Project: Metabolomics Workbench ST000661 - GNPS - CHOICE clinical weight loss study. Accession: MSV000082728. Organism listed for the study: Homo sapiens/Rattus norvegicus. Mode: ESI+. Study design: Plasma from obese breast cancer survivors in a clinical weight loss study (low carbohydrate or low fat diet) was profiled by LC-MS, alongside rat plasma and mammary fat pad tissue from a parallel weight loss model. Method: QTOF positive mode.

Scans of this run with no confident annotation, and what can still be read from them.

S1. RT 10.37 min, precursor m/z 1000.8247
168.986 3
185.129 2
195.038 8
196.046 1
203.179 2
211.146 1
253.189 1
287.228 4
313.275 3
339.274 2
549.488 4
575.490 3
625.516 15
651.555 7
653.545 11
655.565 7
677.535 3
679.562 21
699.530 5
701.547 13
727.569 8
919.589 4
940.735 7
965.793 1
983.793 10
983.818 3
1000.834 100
Ion formula probably C65H108NO6+. The selected precursor is its M+2 isotope peak.

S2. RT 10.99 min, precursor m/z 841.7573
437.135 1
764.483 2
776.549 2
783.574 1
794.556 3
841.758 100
Ion formula probably C53H102NaO5+. This ion alone may not settle the call.

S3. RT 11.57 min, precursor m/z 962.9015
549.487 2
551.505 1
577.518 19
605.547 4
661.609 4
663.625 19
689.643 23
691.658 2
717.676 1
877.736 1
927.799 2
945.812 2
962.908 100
Ion formula probably C61H118NO6+.
